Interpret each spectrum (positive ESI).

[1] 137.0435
[137.043 597] <C5H5N4O+ (precursor)> / [134.066 390] / [119.034 815] <C5H3N4+ (loss of H2O)> / [112.087 103] / [111.006 276] / [108.933 103] / [106.859 103] / [94.038 425] <C4H4N3+ (loss of HNCO)> / [70.036 620] / [69.008 528] <C2HN2O+ (loss of C3H4N2)> / [68.994 402] / [61.028 103] / [56.031 379] / [55.029 999] <C2H3N2+ (loss of C3H2N2O)> / [55.016 195] / [43.029 425] / [41.038 562] <C3H5+ (loss of C2N4O)>
Which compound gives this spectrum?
Ion C5H5N4O+, likely [M+H]+ of C5H4N4O; structure open. This scan alone may not settle the call. RT = 2.3 min CE 20.
Chance of each structure for C5H4N4O [M+H]+: Allopurinol, Oc1ncnc2n[nH]cc12: 0.27; 8H-purin-2-ol, Oc1ncc2c(n1)=NCN=2: 0.08; Hypoxanthine, Oc1ncnc2nc[nH]c12: 0.05; not listed: 0.60

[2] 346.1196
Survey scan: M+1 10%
[346.117 43] / [230.073 26] / [215.074 21] / [214.079 378] / [198.056 30] / [197.054 110] <C8H9N2O4+> / [168.074 26] / [125.031 38] / [57.051 44] / [57.031 30] / [56.049 999] <C3H6N+> / [44.048 26]
Identity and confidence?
[M+H]+ of C13H19N3O8; best candidate, uncertain: 3-(3-amino-3-carboxypropyl)uridine, NC(CCn1c(=O)ccn(C2OC(CO)C(O)C2O)c1=O)C(=O)O. Likely class: Pyrimidine nucleosides. RT = 2.3 min CE 20.
Chance of each structure for C13H19N3O8 [M+H]+: 3-(3-amino-3-carboxypropyl)uridine, NC(CCn1c(=O)ccn(C2OC(CO)C(O)C2O)c1=O)C(=O)O: 0.66; NC(CC(=O)O)Cn1c(=O)ccn(C2OC(CO)C(O)C2O)c1=O: 0.03; not listed: 0.31

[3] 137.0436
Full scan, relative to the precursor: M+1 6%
[137.044 999] <C5H5N4O+ (precursor)> / [120.893 98] / [119.034 402] <C5H3N4+ (loss of H2O)> / [117.121 98] / [108.034 98] / [84.948 98] / [68.997 337] / [55.898 98] / [55.029 521] <C2H3N2+ (loss of C3H2N2O)> / [53.997 771] <C2NO+ (loss of C3H5N3)> / [51.022 402] / [42.033 803] <C2H4N+ (loss of C3HN3O)> / [40.017 543] <C2H2N+ (loss of C3H3N3O)>
Annotation?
Ion C5H5N4O+, likely [M+H]+ of C5H4N4O; structure open. This scan alone may not settle the call. RT = 2.3 min CE 20.
Chance of each structure for C5H4N4O [M+H]+: Allopurinol, Oc1ncnc2n[nH]cc12: 0.27; 8H-purin-2-ol, Oc1ncc2c(n1)=NCN=2: 0.08; Hypoxanthine, Oc1ncnc2nc[nH]c12: 0.05; not listed: 0.60

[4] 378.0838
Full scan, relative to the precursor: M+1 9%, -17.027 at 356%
[362.127 348] / [360.165 314] / [318.144 483] / [314.697 101] / [296.261 101] / [231.043 258] / [218.061 370] / [213.878 101] / [213.094 415] / [210.058 550] / [193.035 370] <C7H5N4O3+> / [187.102 573] / [187.068 382] / [186.073 427] / [185.029 685] <C5H5N4O4+> / [184.988 101] / [170.040 303] / [169.034 359] <C5H5N4O3+> / [166.093 539] / [159.891 101] / [157.012 326] / [152.008 909] / [151.988 101] / [150.062 101] / [147.028 337] / [142.023 314] <C4H4N3O3+> / [141.041 326] <C4H5N4O2+> / [130.051 415] / [129.018 999] / [114.032 550] / [91.102 101] / [88.038 404] <C3H6NO2+> / [85.028 236] <C4H5O2+> / [71.022 326] / [70.960 314] / [44.020 696]
Which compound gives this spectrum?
Ion formula probably C12H12N9O6+. Another ion of the same compound would help confirm this. RT = 2.3 min CE 20.

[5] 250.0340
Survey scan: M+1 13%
[204.031 134] <C7H10NO4S+ (loss of CH2O2)> / [186.017 586] / [163.004 72] <C5H7O4S+ (loss of C3H5NO2)> / [140.015 165] <C6H6NOS+> / [132.067 83] / [125.067 68] / [122.024 105] <C6H4NO2+> / [113.025 101] / [112.019 153] / [97.008 111] / [86.059 97] <C4H8NO+> / [84.042 122] <C4H6NO+> / [76.022 43] <C2H6NS+> / [73.028 85] <C3H5O2+> / [67.016 120] <C4H3O+> / [60.079 64] / [60.043 142] <C2H6NO+> / [58.995 999] <C2H3S+> / [58.065 122] <C3H8N+> / [57.987 114] / [57.032 120] <C3H5O+> / [56.047 124] <C3H6N+> / [54.033 62] <C3H4N+> / [53.038 136] <C4H5+> / [44.049 219] <C2H6N+> / [44.013 204] <CH2NO+> / [42.032 39] / [41.037 120] <C3H5+>
What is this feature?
Ion formula probably C8H12NO6S+. This scan alone may not settle the call. RT = 2.3 min CE 20.

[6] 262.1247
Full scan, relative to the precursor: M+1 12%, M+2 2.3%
[262.125 809] <C11H20NO6+ (precursor)> / [204.059 29] / [203.051 102] / [185.050 28] / [148.096 27] / [144.100 87] <C7H14NO2+> / [130.978 37] / [119.032 26] / [115.020 24] / [103.038 72] <C4H7O3+> / [101.031 31] / [101.020 63] / [86.032 63] / [85.027 999] <C4H5O2+> / [60.080 886] <C3H10N+> / [58.077 26] / [58.064 36] / [57.032 31] / [55.019 42] <C3H3O+> / [45.056 46] / [44.049 67] <C2H6N+> / [43.018 34]
Identity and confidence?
A weak lead: CAR 4:1;O2, C11H19NO6, [M+H]+. RT = 2.3 min CE 20.

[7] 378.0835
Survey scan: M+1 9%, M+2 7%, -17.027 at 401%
[301.735 97] / [255.722 97] / [249.106 516] / [246.950 376] / [190.085 97] / [188.123 97] / [187.108 301] / [187.085 333] / [186.074 655] / [185.027 269] / [175.023 376] / [169.032 719] / [150.864 97] / [142.025 311] <C4H4N3O3+> / [141.039 849] / [129.017 634] / [123.840 97] / [114.027 719] / [113.931 97] / [105.904 97] / [97.028 559] <C5H5O2+> / [87.005 161] / [84.042 97] / [70.039 462] / [65.051 97] / [60.928 97] / [53.997 634] <C2NO+> / [53.038 419] <C4H5+> / [44.012 999] <CH2NO+> / [43.018 548] <C2H3O+>
Which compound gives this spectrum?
Ion formula probably C12H12N9O6+. Another ion of the same compound would help confirm this. RT = 2.3 min CE 20.

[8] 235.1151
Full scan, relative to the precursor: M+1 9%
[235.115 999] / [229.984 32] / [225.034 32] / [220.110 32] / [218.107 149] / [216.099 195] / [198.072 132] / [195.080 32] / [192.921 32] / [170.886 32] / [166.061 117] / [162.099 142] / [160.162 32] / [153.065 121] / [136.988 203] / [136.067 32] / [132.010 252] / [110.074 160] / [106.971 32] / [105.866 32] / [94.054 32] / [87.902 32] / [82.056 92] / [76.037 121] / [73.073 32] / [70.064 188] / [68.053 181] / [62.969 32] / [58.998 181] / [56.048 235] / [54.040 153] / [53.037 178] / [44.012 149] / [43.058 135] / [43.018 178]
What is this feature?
Composition C11H15N4O2+; not identified further. This scan alone may not settle the call. RT = 2.3 min CE 20.

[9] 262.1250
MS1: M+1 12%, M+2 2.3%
[262.125 617] <C11H20NO6+ (precursor)> / [244.115 25] / [226.106 28] / [204.056 23] / [203.054 168] <C8H11O6+ (loss of C3H9N)> / [179.115 29] / [179.091 23] / [169.036 20] / [165.033 30] / [162.108 34] / [146.107 26] / [144.099 62] <C7H14NO2+> / [143.053 43] / [103.037 84] <C4H7O3+> / [86.038 32] / [85.054 50] / [85.028 568] <C4H5O2+> / [61.084 55] / [60.080 999] <C3H10N+> / [58.064 65] <C3H8N+> / [55.017 30] / [45.057 34] / [43.017 140] <C2H3O+>
Best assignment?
A weak lead: CAR 4:1;O2, C11H19NO6, [M+H]+. RT = 2.3 min CE 20.

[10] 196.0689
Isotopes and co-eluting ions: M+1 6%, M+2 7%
[184.920 28] / [164.906 28] / [144.826 28] / [143.162 28] / [121.077 152] / [121.038 999] <C6H5N2O+ (loss of C2H5NO2)> / [120.948 28] / [109.043 95] / [108.924 28] / [108.142 28] / [108.055 92] <C5H6N3+ (loss of C3H4O3)> / [93.043 212] <C5H5N2+> / [72.045 28] / [66.032 316] <C4H4N+> / [65.006 89] / [53.038 123] <C4H5+> / [52.983 28] / [52.017 145] <C3H2N+> / [45.033 275] <C2H5O+> / [43.016 183] / [40.028 190]
Which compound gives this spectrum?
Ion C8H10N3O3+, likely [M+H]+ of C8H9N3O3; structure open. RT = 2.3 min CE 20.
Chance of each structure for C8H9N3O3 [M+H]+: O=C(O)CNC(=O)C=Cc1cnc[nH]1 (in silico): 0.14; not listed: 0.86

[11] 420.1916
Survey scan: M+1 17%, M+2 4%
[420.194 272] <C17H30N3O9+ (precursor)> / [338.131 125] <C15H20N3O6+ (loss of C2H10O3)> / [295.123 113] / [253.121 63] / [231.139 196] <C15H19O2+> / [228.080 163] / [218.118 301] / [217.179 146] <C12H25O3+> / [217.115 999] <C9H17N2O4+> / [216.771 63] / [204.081 159] <C15H10N+> / [190.074 171] / [187.077 184] / [186.074 648] <C8H12NO4+> / [168.059 268] <C3H10N3O5+> / [163.965 100] / [145.068 159] / [144.064 163] <C6H10NO3+> / [139.849 38] / [138.054 100] <C7H8NO2+> / [126.052 849] / [116.069 339] <C5H10NO2+> / [114.052 209] / [110.071 196] <C5H8N3+> / [109.046 180] / [98.060 176] <C5H8NO+> / [97.025 42] / [96.042 280] / [83.937 38] / [74.068 196] / [63.971 38] / [60.043 276] <C2H6NO+> / [53.009 38] / [49.919 38] / [45.032 38] / [43.018 138] <C2H3O+>
Identity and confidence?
Ion C17H30N3O9+, likely [M+H]+ of C17H29N3O9; structure open. Likely class: Organooxygen compounds. This scan alone may not settle the call. RT = 2.3 min CE 20.
Chance of each structure for C17H29N3O9 [M+H]+: CC(=O)NC1C(OC(C)C(N)C(=O)N2CCCC2C(=O)O)OC(CO)C(O)C1O (in silico): 0.16; not listed: 0.84

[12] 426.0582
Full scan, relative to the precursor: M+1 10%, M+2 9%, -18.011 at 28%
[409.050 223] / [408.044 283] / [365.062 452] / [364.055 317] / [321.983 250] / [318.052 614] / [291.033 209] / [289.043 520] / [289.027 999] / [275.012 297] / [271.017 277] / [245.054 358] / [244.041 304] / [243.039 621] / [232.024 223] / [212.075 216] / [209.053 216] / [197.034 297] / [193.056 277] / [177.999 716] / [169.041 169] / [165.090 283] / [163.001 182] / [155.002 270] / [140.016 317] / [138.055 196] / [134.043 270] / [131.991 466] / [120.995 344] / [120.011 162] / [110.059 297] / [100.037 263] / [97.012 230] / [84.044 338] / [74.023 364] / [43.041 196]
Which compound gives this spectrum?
Candidate ion formulas, none certain: C16H16N3O9S+ 0.61. The first would be C16H15N3O9S as [M+H]+. Assuming C16H16N3O9S+: main product ions: 408.044 C16H14N3O8S+, 365.062 C15H13N2O9+, 289.043 C13H9N2O6+, 245.054 C12H9N2O4+, 243.039 C12H7N2O4+, 209.053 C9H9N2O4+, 177.999 C4H4NO7+, 169.041 C7H9N2OS+, 165.090 C10H13O2+, 140.016 C6H6NOS+, 138.055 C7H8NO2+, 134.043 C4H8NO4+, 120.995 C3H5O3S+, 120.011 C3H6NO2S+, 110.059 C6H8NO+, 100.037 C4H6NO2+, 97.012 CH5O5+, 84.044 C4H6NO+, 74.023 C2H4NO2+. RT = 2.3 min CE 20.

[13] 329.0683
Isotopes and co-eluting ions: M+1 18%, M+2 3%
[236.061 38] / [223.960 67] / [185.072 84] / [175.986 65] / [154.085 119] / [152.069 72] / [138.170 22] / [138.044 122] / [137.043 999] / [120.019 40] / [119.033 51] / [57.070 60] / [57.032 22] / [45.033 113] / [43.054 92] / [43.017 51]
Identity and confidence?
Small ions: 57.070 C4H9+, 45.033 C2H5O+, 43.054 C3H7+, 43.017 C2H3O+. RT = 2.3 min CE 20.

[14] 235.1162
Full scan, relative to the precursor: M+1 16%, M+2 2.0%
[235.115 999] <C11H15N4O2+ (precursor)> / [224.751 34] / [220.157 78] / [217.105 332] <C11H13N4O+ (loss of H2O)> / [207.929 34] / [174.055 127] <C10H8NO2+ (loss of CH7N3)> / [168.005 34] / [167.069 101] / [163.080 145] / [162.101 227] <C9H12N3+ (loss of C2H3NO2)> / [154.070 179] / [110.070 861] <C5H8N3+ histidine immonium> / [98.876 34] / [93.043 89] <C5H5N2+> / [84.064 253] / [83.059 198] <C4H7N2+> / [70.065 727] <C4H8N+ pyrrolinium (proline/pyrrolidine immonium)> / [62.059 183] <C2H8NO+> / [57.069 201] <C4H9+> / [55.054 235] <C4H7+> / [43.012 164] / [42.070 34]
Identity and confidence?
Likely Cyclo(his-pro), O=C1C(Cc2cnc[nH]2)N=C(O)C2CCCN12 (C11H14N4O2, [M+H]+). Likely class: Carboxylic acids and derivatives. RT = 2.3 min CE 20.
Chance of each structure for C11H14N4O2 [M+H]+: Cyclo(his-pro), O=C1C(Cc2cnc[nH]2)N=C(O)C2CCCN12: 0.84; not listed: 0.16

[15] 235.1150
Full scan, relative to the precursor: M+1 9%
[235.115 999] <C11H15N4O2+ (precursor)> / [229.751 29] / [205.800 29] / [166.057 178] / [162.101 123] <C9H12N3+ (loss of C2H3NO2)> / [155.078 159] / [144.010 123] / [121.075 152] <C7H9N2+> / [110.070 853] <C5H8N3+> / [93.043 91] <C5H5N2+> / [84.060 162] / [83.059 305] <C4H7N2+> / [82.048 188] / [74.022 114] / [70.064 938] <C4H8N+> / [68.995 334] / [65.061 29] / [58.972 136] / [56.059 198] / [44.013 182] <CH2NO+>
Best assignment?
[M+H]+ of C11H14N4O2; best candidate, uncertain: Cyclo(his-pro), O=C1C(Cc2cnc[nH]2)N=C(O)C2CCCN12. RT = 2.3 min CE 20.
Chance of each structure for C11H14N4O2 [M+H]+: Cyclo(his-pro), O=C1C(Cc2cnc[nH]2)N=C(O)C2CCCN12: 0.56; not listed: 0.44

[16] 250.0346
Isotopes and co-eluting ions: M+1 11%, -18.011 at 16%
[244.291 37] / [234.872 37] / [232.119 253] / [230.060 37] / [205.099 149] / [204.031 286] <C7H10NO4S+ (loss of CH2O2)> / [189.087 182] / [188.230 37] / [187.034 170] / [187.016 290] / [186.019 979] / [182.233 37] / [160.072 187] / [149.878 37] / [146.026 207] <C5H8NO2S+> / [140.013 556] / [138.089 162] / [137.054 87] / [132.959 37] / [124.041 124] / [112.018 390] / [109.852 37] / [84.078 203] / [83.029 216] / [58.994 999] <C2H3S+> / [56.048 145] <C3H6N+> / [56.011 240] <C2H2NO+> / [55.054 170] <C4H7+> / [54.031 216] / [46.065 50] <C2H8N+> / [45.053 108] / [43.017 158] <C2H3O+> / [41.044 228]
Annotation?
Ion formula probably C8H12NO6S+. This scan alone may not settle the call. RT = 2.3 min CE 20.

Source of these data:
Organism: Homo sapiens
Mass spectrometer: Bruker TIMS tof MS
Preparation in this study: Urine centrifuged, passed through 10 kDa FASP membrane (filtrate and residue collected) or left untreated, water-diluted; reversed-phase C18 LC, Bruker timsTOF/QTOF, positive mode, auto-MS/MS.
Material: urine
Extract: untreated raw urine
Run details: sample source: Urine; factor: Metabolite peak Area; chromatography: Reversed phase; Bruker Intensity Solo 1.8 C18-2 (2.1 × 100 mm 1.8 μm 90 Å)
Title: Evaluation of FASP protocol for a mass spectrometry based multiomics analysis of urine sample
